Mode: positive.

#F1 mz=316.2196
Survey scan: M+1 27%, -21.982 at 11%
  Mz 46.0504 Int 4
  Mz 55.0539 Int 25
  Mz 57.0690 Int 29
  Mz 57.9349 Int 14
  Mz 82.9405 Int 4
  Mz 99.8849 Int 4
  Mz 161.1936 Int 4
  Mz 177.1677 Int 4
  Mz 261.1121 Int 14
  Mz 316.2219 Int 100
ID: Fragments with one fitting formula: 57.0690 C4H9+, 55.0539 C4H7+. Formula: undetermined. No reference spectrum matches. Eluted at 13.9 min. Energy setting: 20.

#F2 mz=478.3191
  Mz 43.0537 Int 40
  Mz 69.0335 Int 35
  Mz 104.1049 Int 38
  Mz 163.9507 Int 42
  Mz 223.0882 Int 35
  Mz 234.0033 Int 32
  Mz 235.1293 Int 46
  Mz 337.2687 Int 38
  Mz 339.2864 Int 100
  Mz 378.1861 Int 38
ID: Fragments with one fitting formula: 104.1049 C5H14NO+, 43.0537 C3H7+. Often a marker: 104.1049 (choline); isomers are possible. Formula: undetermined. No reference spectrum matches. The spectrum may be mixed. Eluted at 14.2 min. Energy setting: 20.

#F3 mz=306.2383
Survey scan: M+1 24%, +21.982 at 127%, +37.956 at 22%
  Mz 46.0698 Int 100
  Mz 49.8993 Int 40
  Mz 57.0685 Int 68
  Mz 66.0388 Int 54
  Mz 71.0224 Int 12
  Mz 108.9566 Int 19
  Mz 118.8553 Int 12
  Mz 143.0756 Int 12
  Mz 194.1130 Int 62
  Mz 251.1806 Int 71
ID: Fragments with one fitting formula: 71.0224 C2H3N2O+, 57.0685 C4H9+. Formula: undetermined. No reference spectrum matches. Eluted at 14.3 min. Energy setting: 20.

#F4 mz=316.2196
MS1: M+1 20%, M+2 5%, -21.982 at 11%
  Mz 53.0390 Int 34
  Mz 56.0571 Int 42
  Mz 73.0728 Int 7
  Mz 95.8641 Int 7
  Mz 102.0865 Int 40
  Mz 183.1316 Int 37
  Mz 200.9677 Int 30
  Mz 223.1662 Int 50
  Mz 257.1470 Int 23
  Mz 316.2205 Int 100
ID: Mass differences fit C3H9N to 257.1470. Fragments with one fitting formula: 53.0390 C4H5+. Formula: undetermined. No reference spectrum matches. Eluted at 14.3 min. Energy setting: 20.

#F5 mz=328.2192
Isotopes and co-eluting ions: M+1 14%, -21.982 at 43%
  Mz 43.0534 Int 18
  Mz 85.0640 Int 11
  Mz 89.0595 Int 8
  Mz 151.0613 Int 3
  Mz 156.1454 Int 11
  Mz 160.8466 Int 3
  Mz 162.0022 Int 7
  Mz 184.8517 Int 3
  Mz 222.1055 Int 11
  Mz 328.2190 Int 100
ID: Fragments with one fitting formula: 89.0595 C4H9O2+, 43.0534 C3H7+. Often a marker: 89.0595 (polyethylene glycol unit); isomers are possible. Formula: undetermined. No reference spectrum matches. Eluted at 14.4 min. Energy setting: 20.

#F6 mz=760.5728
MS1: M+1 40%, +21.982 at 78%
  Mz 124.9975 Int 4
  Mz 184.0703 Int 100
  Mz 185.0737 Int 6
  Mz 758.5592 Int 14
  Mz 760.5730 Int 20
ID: Ion C42H83NO8P+, likely [M+H]+ of C42H82NO8P; structure open. Likely class: Glycerophospholipids. This scan alone may not settle the call. Confidence 0.80. Eluted at 14.5 min. Energy setting: 20.
Peaks:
760.5730 C42H83NO8P+ precursor
184.0703 C5H15NO4P+

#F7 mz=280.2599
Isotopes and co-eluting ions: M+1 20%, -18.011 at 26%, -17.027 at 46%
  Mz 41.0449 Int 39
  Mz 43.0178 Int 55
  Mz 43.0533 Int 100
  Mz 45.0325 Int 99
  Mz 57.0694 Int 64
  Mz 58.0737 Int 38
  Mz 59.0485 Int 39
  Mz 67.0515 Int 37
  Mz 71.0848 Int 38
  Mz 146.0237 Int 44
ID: Fragments with one fitting formula: 71.0848 C5H11+, 59.0485 C3H7O+, 57.0694 C4H9+, 45.0325 C2H5O+, 43.0533 C3H7+, 43.0178 C2H3O+. Ranked ion formulas (unconfirmed): C18H34NO+ (57% of fragment height). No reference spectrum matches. Eluted at 14.6 min. Energy setting: 20.

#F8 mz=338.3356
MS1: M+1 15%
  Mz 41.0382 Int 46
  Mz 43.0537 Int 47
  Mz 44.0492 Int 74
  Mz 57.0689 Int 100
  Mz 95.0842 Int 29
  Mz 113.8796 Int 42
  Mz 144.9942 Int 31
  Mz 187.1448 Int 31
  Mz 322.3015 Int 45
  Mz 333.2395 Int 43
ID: Fragments with one fitting formula: 57.0689 C4H9+, 44.0492 C2H6N+, 43.0537 C3H7+, 41.0382 C3H5+. Ranked ion formulas (unconfirmed): C22H44NO+ (44% of fragment height). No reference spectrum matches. Eluted at 14.8 min. Energy setting: 20.

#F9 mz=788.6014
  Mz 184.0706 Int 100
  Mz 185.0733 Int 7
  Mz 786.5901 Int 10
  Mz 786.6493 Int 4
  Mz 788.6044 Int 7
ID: Tentative composition C44H85NO8P+. Likely class: Glycerophospholipids. What was isolated is the M+2 isotope of that ion. Confidence 0.85. The spectrum may be mixed. Eluted at 15.0 min. Energy setting: 20.

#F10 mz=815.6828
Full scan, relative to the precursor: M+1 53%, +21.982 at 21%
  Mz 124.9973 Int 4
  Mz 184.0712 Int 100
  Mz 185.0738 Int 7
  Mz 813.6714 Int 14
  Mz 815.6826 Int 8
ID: Probably SM 42:2;O2, C47H93N2O6P, as [M+H]+. What was isolated is the M+2 isotope of that ion. Confidence 0.81. Eluted at 15.1 min. Energy setting: 20.

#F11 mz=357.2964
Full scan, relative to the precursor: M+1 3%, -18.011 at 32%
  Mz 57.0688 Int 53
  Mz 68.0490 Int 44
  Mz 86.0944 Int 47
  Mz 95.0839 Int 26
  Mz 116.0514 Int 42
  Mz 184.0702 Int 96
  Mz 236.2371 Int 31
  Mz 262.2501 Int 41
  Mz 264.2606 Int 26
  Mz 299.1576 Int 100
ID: Fragments with one fitting formula: 86.0944 C5H12N+, 57.0688 C4H9+. Often a marker: 86.0944 (leucine or isoleucine immonium); isomers are possible. Formula: undetermined. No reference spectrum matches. Eluted at 15.2 min. Energy setting: 20.

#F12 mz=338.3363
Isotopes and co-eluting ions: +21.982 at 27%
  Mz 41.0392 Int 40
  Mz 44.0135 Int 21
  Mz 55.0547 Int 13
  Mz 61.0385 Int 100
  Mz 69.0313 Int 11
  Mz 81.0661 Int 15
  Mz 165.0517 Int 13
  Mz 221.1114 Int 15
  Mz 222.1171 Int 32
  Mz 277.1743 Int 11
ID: The ion is C22H44NO+. This scan alone may not settle the call. Some main peaks are unassigned, so the spectrum may be mixed. Eluted at 15.2 min. Energy setting: 20.

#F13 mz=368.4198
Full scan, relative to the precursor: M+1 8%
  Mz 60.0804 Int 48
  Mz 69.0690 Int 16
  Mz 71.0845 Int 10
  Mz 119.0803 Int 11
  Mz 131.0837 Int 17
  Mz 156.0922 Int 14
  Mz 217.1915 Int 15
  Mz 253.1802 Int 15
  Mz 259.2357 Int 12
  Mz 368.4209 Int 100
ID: Fragments with one fitting formula: 71.0845 C5H11+, 69.0690 C5H9+, 60.0804 C3H10N+. Ranked ion formulas (unconfirmed): C25H54N+ (42% of fragment height). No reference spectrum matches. Eluted at 15.5 min. Energy setting: 20.

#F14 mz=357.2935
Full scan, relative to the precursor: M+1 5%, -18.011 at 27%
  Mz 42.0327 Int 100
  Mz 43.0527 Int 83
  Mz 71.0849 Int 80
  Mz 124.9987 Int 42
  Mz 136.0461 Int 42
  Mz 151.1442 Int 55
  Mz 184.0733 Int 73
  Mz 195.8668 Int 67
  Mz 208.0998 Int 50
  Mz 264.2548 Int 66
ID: Fragments with one fitting formula: 71.0849 C5H11+, 43.0527 C3H7+, 42.0327 C2H4N+. Formula: undetermined. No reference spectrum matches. Eluted at 15.7 min. Energy setting: 20.

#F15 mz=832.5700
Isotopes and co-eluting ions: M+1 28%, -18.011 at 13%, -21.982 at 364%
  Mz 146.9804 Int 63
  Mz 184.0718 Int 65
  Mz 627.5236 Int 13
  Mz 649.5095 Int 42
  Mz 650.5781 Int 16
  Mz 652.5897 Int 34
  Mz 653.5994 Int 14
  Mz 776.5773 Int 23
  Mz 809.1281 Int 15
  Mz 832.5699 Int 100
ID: Tentative composition C46H84NNaO8P+. This scan alone may not settle the call. Confidence 0.69. Eluted at 15.7 min. Energy setting: 20.
Peaks:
832.5699 C46H84NNaO8P+ precursor
146.9804 C2H5NaO4P+

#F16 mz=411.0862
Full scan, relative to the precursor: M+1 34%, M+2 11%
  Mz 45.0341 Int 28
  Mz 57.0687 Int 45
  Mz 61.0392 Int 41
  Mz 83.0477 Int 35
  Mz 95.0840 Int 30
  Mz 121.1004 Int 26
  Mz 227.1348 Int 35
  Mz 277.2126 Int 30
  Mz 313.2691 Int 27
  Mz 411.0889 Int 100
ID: Fragments with one fitting formula: 57.0687 C4H9+, 45.0341 C2H5O+. Formula: undetermined. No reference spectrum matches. Eluted at 15.8 min. Energy setting: 20.

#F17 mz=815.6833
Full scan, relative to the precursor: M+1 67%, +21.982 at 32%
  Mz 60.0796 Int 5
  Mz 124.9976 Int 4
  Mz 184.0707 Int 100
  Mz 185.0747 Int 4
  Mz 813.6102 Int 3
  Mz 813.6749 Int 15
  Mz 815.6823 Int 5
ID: Probably SM 42:2;O2, C47H93N2O6P, as [M+H]+. What was isolated is the M+2 isotope of that ion. Confidence 0.72. Eluted at 15.8 min. Energy setting: 20.

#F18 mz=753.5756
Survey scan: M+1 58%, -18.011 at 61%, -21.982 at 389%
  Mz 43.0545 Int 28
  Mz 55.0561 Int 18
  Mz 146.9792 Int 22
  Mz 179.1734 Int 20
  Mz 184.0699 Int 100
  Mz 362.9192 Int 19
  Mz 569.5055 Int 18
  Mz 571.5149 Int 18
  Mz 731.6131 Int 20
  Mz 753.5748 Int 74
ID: Tentative composition C41H83N2NaO6P+. Another ion of the same compound would help confirm this. Eluted at 15.9 min. Energy setting: 20.

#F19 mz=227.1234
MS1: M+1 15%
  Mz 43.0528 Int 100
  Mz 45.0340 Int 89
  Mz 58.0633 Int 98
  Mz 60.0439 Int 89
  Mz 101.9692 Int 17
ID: Fragments with one fitting formula: 60.0439 C2H6NO+, 58.0633 C3H8N+, 45.0340 C2H5O+, 43.0528 C3H7+. Ranked ion formulas (unconfirmed): C7H19N2O6+ (90% of fragment height). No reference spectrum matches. Eluted at 16.0 min. Energy setting: 20.

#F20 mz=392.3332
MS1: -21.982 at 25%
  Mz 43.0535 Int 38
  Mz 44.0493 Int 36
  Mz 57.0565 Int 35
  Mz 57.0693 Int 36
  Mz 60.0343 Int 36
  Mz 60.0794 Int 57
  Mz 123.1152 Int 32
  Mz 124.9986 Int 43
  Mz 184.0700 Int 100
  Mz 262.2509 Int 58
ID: Fragments with one fitting formula: 60.0794 C3H10N+, 57.0693 C4H9+, 44.0493 C2H6N+, 43.0535 C3H7+. Formula: undetermined. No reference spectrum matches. Eluted at 16.2 min. Energy setting: 20.

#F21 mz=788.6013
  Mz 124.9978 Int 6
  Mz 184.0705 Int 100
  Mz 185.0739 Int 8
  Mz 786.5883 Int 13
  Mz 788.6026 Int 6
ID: The ion is C44H85NO8P+. Likely class: Glycerophospholipids. What was isolated is the M+2 isotope of that ion. Confidence 0.92. The spectrum may be mixed. Eluted at 16.2 min. Energy setting: 20.

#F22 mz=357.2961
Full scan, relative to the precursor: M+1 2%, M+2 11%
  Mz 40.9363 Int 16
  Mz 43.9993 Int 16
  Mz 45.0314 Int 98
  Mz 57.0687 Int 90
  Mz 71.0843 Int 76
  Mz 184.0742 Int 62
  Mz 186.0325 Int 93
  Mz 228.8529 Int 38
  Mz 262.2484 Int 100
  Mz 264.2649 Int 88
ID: Fragments with one fitting formula: 71.0843 C5H11+, 57.0687 C4H9+, 45.0314 C2H5O+. Formula: undetermined. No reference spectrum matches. Eluted at 16.3 min. Energy setting: 20.

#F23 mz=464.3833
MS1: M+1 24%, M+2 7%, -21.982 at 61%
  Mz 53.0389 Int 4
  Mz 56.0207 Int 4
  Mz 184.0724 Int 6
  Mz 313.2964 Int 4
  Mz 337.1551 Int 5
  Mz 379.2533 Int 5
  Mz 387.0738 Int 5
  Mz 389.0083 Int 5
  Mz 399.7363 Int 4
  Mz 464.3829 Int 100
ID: Fragments with one fitting formula: 53.0389 C4H5+. Formula: undetermined. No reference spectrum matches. Eluted at 16.4 min. Energy setting: 20.

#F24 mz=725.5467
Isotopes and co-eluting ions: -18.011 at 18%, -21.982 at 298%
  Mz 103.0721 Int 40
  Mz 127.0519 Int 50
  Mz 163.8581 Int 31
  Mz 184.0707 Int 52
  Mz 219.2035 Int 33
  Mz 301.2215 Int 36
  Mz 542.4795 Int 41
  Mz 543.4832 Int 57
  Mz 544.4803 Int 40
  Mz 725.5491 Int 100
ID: A weak lead: SM 36:4;O2, C41H77N2O6P, [M+H]+. This scan alone may not settle the call. Confidence 0.68. Eluted at 16.5 min. Energy setting: 20.
Peaks:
725.5491 C41H78N2O6P+ precursor
219.2035 C11H27N2O2+
184.0707 C5H15NO4P+

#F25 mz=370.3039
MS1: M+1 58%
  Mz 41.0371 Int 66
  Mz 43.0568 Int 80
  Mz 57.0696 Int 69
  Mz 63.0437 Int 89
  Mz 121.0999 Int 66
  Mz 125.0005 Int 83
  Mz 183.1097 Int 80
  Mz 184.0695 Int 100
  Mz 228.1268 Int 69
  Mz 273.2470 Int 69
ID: Fragments with one fitting formula: 63.0437 C2H7O2+, 57.0696 C4H9+, 41.0371 C3H5+. Formula: undetermined. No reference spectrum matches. Eluted at 16.5 min. Energy setting: 20.

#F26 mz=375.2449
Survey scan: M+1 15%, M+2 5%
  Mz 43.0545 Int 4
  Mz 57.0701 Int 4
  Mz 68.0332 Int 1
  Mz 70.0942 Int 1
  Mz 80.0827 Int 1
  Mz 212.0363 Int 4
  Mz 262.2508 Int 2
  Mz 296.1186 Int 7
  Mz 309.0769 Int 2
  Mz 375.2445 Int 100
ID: Fragments with one fitting formula: 57.0701 C4H9+, 43.0545 C3H7+. Formula: undetermined. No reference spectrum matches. Eluted at 16.6 min. Energy setting: 20.

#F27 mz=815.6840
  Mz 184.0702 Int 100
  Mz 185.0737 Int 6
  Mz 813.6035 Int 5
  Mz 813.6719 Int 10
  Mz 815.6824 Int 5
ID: Tentative composition C47H94N2O6P+. What was isolated is the M+2 isotope of that ion. The spectrum may be mixed. Eluted at 16.9 min. Energy setting: 20.

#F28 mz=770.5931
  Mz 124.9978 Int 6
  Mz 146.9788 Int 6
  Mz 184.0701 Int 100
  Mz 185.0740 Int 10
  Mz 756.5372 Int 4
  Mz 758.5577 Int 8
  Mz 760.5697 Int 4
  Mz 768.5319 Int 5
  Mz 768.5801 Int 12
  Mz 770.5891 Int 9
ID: Tentative composition C44H83NO7P+. What was isolated is the M+2 isotope of that ion. Confidence 0.71. The spectrum may be mixed. Eluted at 16.9 min. Energy setting: 20.

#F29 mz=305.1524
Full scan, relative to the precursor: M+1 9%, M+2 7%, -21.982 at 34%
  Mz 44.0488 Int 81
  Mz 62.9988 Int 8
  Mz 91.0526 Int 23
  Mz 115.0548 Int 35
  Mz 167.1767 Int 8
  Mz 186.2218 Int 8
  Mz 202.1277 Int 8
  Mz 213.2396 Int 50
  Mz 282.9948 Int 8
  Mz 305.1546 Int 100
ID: Fragments with one fitting formula: 167.1767 C12H23+, 44.0488 C2H6N+. Formula: undetermined. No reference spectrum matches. Eluted at 17.0 min. Energy setting: 20.

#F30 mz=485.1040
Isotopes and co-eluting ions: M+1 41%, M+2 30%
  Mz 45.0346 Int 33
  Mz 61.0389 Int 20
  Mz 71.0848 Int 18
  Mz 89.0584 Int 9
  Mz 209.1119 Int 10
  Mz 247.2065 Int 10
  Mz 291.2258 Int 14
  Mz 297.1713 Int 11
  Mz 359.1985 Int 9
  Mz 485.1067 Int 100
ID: Fragments with one fitting formula: 89.0584 C4H9O2+, 71.0848 C5H11+, 45.0346 C2H5O+. Often a marker: 89.0584 (polyethylene glycol unit); isomers are possible. Formula: undetermined. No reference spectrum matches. Eluted at 17.0 min. Energy setting: 20.

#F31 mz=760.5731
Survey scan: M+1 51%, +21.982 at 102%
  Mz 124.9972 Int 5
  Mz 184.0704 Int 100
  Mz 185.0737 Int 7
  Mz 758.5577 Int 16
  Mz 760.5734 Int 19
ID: Ion C42H83NO8P+, likely [M+H]+ of C42H82NO8P; structure open. Likely class: Glycerophospholipids. This scan alone may not settle the call. Confidence 0.84. Eluted at 17.1 min. Energy setting: 20.
Peaks:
760.5734 C42H83NO8P+ precursor
184.0704 C5H15NO4P+

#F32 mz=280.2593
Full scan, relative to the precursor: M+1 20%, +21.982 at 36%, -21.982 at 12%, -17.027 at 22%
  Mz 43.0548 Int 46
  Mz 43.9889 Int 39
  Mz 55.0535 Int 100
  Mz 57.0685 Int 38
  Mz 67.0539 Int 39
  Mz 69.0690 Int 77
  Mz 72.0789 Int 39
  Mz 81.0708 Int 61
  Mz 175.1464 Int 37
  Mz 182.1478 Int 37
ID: The ion is C18H34NO+. This scan alone may not settle the call. Confidence 0.93. Eluted at 17.1 min. Energy setting: 20.
Peaks:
81.0708 C6H9+ (loss of C12H25NO)
72.0789 C4H10N+
69.0690 C5H9+
67.0539 C5H7+
57.0685 C4H9+
55.0535 C4H7+
43.0548 C3H7+

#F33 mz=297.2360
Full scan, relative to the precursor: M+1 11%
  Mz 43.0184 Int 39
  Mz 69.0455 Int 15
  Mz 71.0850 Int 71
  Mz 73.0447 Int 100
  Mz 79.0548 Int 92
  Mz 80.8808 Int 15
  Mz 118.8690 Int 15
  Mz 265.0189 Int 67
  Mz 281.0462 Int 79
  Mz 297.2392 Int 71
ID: Fragments with one fitting formula: 79.0548 C6H7+, 71.0850 C5H11+, 69.0455 C3H5N2+, 43.0184 C2H3O+. Formula: undetermined. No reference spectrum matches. Eluted at 17.2 min. Energy setting: 20.

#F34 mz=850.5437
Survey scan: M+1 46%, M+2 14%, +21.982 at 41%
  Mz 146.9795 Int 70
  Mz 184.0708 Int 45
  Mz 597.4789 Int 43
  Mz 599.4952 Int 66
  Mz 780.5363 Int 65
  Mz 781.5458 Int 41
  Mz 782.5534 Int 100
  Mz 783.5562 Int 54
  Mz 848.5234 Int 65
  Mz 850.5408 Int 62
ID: Formula: undetermined. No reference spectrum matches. Eluted at 17.4 min. Energy setting: 20.

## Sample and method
Organism or sample type: Homo sapiens
Acquired on: Bruker TIMS tof MS
Material: urine
Extract: untreated raw urine
Sample: chromatography: Reversed phase; Bruker Intensity Solo 1.8 C18-2 (2.1 × 100 mm 1.8 μm 90 Å); sample source: Urine; factor: Metabolite peak Area
Project: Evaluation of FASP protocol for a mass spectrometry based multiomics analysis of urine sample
